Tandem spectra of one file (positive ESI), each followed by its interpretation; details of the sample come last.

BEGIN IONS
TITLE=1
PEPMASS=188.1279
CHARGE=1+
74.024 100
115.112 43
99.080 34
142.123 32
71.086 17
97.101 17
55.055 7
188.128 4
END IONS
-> [M+H]+ of C9H17NO3, probably 2-amino-4-oxononanoic acid, CCCCCC(=O)CC(N)C(=O)O. Likely class: Carboxylic acids and derivatives. Confidence 0.70. It comes off at 98 s.
Possible structures for C9H17NO3 [M+H]+ (probability): 2-amino-4-oxononanoic acid, CCCCCC(=O)CC(N)C(=O)O: 0.70 | something else: 0.30
Annotated peaks: 55.055 C4H7+ (C5H11NO3 lost) | 71.086 C5H11+ (*CCCCC) | 74.024 C2H4NO2+ (C7H14O lost) | 97.101 C7H13+ (C2H5NO3 lost) | 99.080 C6H11O+ (*C(=O)CCCCC) | 115.112 C7H15O+ (*CC(=O)CCCCC) | 142.123 C8H16NO+ (CH2O2 lost) | 188.128 C9H18NO3+ precursor

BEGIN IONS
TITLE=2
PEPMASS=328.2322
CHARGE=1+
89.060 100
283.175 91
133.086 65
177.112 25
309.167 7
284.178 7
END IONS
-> [M+NH4]+ of C14H30O7; best candidate, uncertain: CCOCCOCCOCCOCCOCCOCCO. Confidence 0.62. It comes off at 95 s.
Possible structures for C14H30O7 [M+NH4]+ (probability): CCOCCOCCOCCOCCOCCOCCO: 0.62 | something else: 0.38
Annotated peaks: 89.060 C4H9O2+ | 177.112 C8H17O4+ (C6H17NO3 lost) | 283.175 C12H27O7+ (C2H7N lost)

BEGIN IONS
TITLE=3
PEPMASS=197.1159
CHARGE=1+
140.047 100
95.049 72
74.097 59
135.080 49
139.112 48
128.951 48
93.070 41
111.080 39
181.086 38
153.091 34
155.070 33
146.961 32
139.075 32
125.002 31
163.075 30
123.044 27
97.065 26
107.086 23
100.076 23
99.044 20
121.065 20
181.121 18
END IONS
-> Composition C11H17O3+; not identified further. This scan alone may not settle the call. Confidence 0.91. It comes off at 95 s.
Annotated peaks: 93.070 C7H9+ (C4H8O3 lost) | 95.049 C6H7O+ (C5H10O2 lost) | 97.065 C6H9O+ (C5H8O2 lost) | 99.044 C5H7O2+ (C6H10O lost) | 107.086 C8H11+ (C3H6O3 lost) | 111.080 C7H11O+ (C4H6O2 lost) | 121.065 C8H9O+ (C3H8O2 lost) | 123.044 C7H7O2+ (C4H10O lost) | 135.080 C9H11O+ (C2H6O2 lost) | 139.075 C8H11O2+ (C3H6O lost) | 139.112 C9H15O+ (C2H2O2 lost) | 140.047 C7H8O3+• | 153.091 C9H13O2+ (C2H4O lost) | 155.070 C8H11O3+ (C3H6 lost) | 163.075 C10H11O2+ (CH6O lost) | 181.086 C10H13O3+ (CH4 lost)

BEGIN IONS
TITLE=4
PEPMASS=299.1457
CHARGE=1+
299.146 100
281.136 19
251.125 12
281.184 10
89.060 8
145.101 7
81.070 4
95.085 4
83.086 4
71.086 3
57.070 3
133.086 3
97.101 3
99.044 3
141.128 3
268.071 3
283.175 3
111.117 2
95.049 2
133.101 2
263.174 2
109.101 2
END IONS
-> C13H24NaO6+; most likely C13H24O6 as [M+Na]+. No structure assigned. This scan alone may not settle the call. Confidence 0.90. It comes off at 98 s.
Annotated peaks: 57.070 C4H9+ | 71.086 C5H11+ | 81.070 C6H9+ | 83.086 C6H11+ | 89.060 C4H9O2+ | 95.049 C6H7O+ | 95.085 C7H11+ | 97.101 C7H13+ | 99.044 C5H7O2+ | 109.101 C8H13+ (C5H11NaO6 lost) | 111.117 C8H15+ (C5H9NaO6 lost) | 141.128 C9H17O+ (C4H7NaO5 lost) | 145.101 C11H13+ (C2H11NaO6 lost) | 251.125 C12H20NaO4+ (CH4O2 lost) | 281.136 C13H22NaO5+ (H2O lost) | 299.146 C13H24NaO6+ precursor

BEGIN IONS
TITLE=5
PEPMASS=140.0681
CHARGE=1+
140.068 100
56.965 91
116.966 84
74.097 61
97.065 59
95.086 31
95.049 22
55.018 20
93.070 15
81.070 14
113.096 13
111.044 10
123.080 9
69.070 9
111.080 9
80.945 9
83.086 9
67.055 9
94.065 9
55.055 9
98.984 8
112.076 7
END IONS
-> Tentative composition C5H11NNaO2+. This spectrum alone may not be enough to confirm it. Some main peaks are unassigned, so the spectrum may be mixed. It comes off at 100 s.

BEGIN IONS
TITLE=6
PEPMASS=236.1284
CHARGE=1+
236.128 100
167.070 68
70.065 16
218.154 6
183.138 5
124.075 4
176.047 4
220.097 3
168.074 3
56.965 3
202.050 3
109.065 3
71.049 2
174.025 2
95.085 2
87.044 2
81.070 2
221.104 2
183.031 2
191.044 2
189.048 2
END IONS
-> Tentative composition C13H18NO3+. Confidence 0.88. It comes off at 101 s.
Annotated peaks: 70.065 C4H8N+ (C9H10O3 lost) | 124.075 C7H10NO+ (C6H8O2 lost) | 167.070 C9H11O3+ (C4H7N lost) | 220.097 C12H14NO3+ (CH4 lost) | 236.128 C13H18NO3+ precursor

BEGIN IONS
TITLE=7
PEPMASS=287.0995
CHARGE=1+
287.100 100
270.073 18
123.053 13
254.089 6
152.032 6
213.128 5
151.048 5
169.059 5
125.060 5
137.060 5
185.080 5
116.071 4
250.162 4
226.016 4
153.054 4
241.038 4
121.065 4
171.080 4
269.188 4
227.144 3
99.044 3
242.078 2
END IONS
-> [M+Na]+ of C13H16N2O4; best candidate, uncertain: Phenylacetylglutamine, NC(=O)CCC(NC(=O)Cc1ccccc1)C(=O)O. Confidence 0.58. It comes off at 101 s.
Possible structures for C13H16N2O4 [M+Na]+ (probability): Phenylacetylglutamine, NC(=O)CCC(NC(=O)Cc1ccccc1)C(=O)O: 0.58 | something else: 0.42
Annotated peaks: 99.044 C5H7O2+ (C8H9N2NaO2 lost) | 116.071 C5H10NO2+ (C8H6NNaO2 lost) | 121.065 C8H9O+ (C5H7N2NaO3 lost) | 123.053 C4H8N2NaO+ (C9H8O3 lost) | 125.060 C7H9O2+ (C6H7N2NaO2 lost) | 137.060 C8H9O2+ (C5H7N2NaO2 lost) | 151.048 C5H8N2NaO2+ (C8H8O2 lost) | 152.032 C5H7NNaO3+ (C8H9NO lost) | 153.054 C8H9O3+ (C5H7N2NaO lost) | 169.059 C5H10N2NaO3+ (C8H6O lost) | 171.080 C12H11O+ (CH5N2NaO3 lost) | 185.080 C9H13O4+ (C4H3N2Na lost) | 242.078 C12H13NNaO3+ (CH3NO lost) | 270.073 C13H13NNaO4+ (NH3 lost) | 287.100 C13H16N2NaO4+ precursor

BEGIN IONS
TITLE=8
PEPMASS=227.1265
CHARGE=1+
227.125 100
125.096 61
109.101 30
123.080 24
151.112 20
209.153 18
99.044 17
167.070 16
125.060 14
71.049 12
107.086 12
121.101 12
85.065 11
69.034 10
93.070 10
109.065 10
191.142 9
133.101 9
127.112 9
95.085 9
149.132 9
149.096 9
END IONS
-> Neutral losses: C5H8O4 to 95.085. By mass alone: 149.132 C11H17+, 109.101 C8H13+, 107.086 C8H11+, 95.085 C7H11+, 93.070 C7H9+, 71.049 C4H7O+, 69.034 C4H5O+. Candidate ion formulas, none certain: C12H19O4+ (score 0.23, explains 91%). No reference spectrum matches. It comes off at 97 s.

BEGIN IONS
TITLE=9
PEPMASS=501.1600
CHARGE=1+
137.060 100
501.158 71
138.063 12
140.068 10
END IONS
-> Tentatively Kelampayoside A, COc1cc(OC2OC(COC3OCC(O)(CO)C3O)C(O)C(O)C2O)cc(OC)c1OC or a related isomer (C20H30O13, [M+Na]+). Confidence 0.65. It comes off at 96 s.
Possible structures for C20H30O13 [M+Na]+ (probability): Kelampayoside A, COc1cc(OC2OC(COC3OCC(O)(CO)C3O)C(O)C(O)C2O)cc(OC)c1OC: 0.14 | COc1cc(OC2OC(COC3OCC(O)C(O)C3O)C(O)C(O)C2O)cc(OC)c1OC: 0.04 | something else: 0.82
Annotated peaks: 137.060 C8H9O2+ | 501.158 C20H30NaO13+ precursor

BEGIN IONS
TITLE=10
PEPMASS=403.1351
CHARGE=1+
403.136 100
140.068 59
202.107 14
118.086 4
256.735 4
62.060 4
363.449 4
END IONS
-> Tentative composition C19H24NaO8+. Another ion of the same compound would help confirm this. It comes off at 97 s.

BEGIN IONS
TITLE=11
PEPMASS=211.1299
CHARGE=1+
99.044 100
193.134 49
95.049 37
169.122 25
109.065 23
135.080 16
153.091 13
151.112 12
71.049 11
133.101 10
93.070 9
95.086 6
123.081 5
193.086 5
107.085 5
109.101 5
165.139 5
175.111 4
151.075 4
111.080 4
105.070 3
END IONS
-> By mass alone: 71.049 C4H7O+. No confident formula. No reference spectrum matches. It comes off at 100 s.

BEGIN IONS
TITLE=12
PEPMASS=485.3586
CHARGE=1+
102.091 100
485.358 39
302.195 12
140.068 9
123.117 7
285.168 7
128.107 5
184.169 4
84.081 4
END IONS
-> [M+H]+ of C26H48N2O6, probably CC1(C)CC(OC(=O)CCC(=O)OC2CC(C)(C)N(CCO)C(C)(C)C2)CC(C)(C)N1CCO. Confidence 0.71. It comes off at 94 s.
Possible structures for C26H48N2O6 [M+H]+ (probability): CC1(C)CC(OC(=O)CCC(=O)OC2CC(C)(C)N(CCO)C(C)(C)C2)CC(C)(C)N1CCO: 0.71 | CCON1C(C)(C)CC(OC(=O)CCC(=O)OC2CC(C)(C)N(OCC)C(C)(C)C2)CC1(C)C: 0.04 | something else: 0.25
Annotated peaks: 102.091 C5H12NO+ | 123.117 C9H15+ | 128.107 C7H14NO+ | 184.169 C11H22NO+ (*C1CC(C)(C)N(CCO)C(C)(C)C1) | 302.195 C15H28NO5+ (*OC(=O)CCC(=O)OC1CC(C)(C)N(CCO)C(C)(C)C1) | 485.358 C26H49N2O6+ precursor

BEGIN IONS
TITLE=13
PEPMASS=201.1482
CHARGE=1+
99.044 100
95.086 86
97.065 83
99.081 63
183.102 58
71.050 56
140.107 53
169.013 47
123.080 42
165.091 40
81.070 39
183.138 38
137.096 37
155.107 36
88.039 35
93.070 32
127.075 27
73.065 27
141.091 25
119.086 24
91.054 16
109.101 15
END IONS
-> C11H21O3+; most likely C11H20O3 as [M+H]+. No structure assigned. Confidence 0.85. It comes off at 101 s.
Annotated peaks: 71.050 C4H7O+ (C7H14O2 lost) | 73.065 C4H9O+ (C7H12O2 lost) | 81.070 C6H9+ (C5H12O3 lost) | 91.054 C7H7+ (C4H14O3 lost) | 93.070 C7H9+ (C4H12O3 lost) | 95.086 C7H11+ (C4H10O3 lost) | 97.065 C6H9O+ (C5H12O2 lost) | 99.044 C5H7O2+ (C6H14O lost) | 99.081 C6H11O+ (C5H10O2 lost) | 109.101 C8H13+ (C3H8O3 lost) | 119.086 C9H11+ (C2H10O3 lost) | 123.080 C8H11O+ (C3H10O2 lost) | 127.075 C7H11O2+ (C4H10O lost) | 137.096 C9H13O+ (C2H8O2 lost) | 141.091 C8H13O2+ (C3H8O lost) | 155.107 C9H15O2+ (C2H6O lost) | 183.138 C11H19O2+ (H2O lost)

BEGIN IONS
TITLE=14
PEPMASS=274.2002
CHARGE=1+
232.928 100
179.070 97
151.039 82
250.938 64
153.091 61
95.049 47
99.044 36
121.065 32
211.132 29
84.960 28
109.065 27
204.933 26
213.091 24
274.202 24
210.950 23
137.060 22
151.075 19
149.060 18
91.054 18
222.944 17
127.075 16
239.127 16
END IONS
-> Tentative composition C14H28NO4+. This scan alone may not settle the call. Some main peaks are unassigned, so the spectrum may be mixed. It comes off at 99 s.

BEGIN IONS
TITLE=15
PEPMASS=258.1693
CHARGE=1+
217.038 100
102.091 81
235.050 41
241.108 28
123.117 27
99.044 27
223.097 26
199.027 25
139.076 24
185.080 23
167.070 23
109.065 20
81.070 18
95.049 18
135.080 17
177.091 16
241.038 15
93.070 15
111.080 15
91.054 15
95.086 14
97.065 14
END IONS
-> Composition C13H24NO4+; not identified further. Confidence 0.92. It comes off at 102 s.
Annotated peaks: 81.070 C6H9+ (C7H15NO4 lost) | 91.054 C7H7+ (C6H17NO4 lost) | 93.070 C7H9+ (C6H15NO4 lost) | 95.049 C6H7O+ (C7H17NO3 lost) | 95.086 C7H11+ (C6H13NO4 lost) | 97.065 C6H9O+ (C7H15NO3 lost) | 99.044 C5H7O2+ (C8H17NO2 lost) | 109.065 C7H9O+ (C6H15NO3 lost) | 111.080 C7H11O+ (C6H13NO3 lost) | 123.117 C9H15+ (C4H9NO4 lost) | 135.080 C9H11O+ (C4H13NO3 lost) | 139.076 C8H11O2+ (C5H13NO2 lost) | 177.091 C11H13O2+ (C2H11NO2 lost) | 185.080 C9H13O4+ (C4H11N lost)

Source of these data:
Source: Homo sapiens
MS platform: Q Exactive
This injection: material: anal region; clinical group: healthy; extract: ethanol-water (9:1); method: C18 positive ESI, Q Exactive
Project: Amerindians UrbanizationGradient
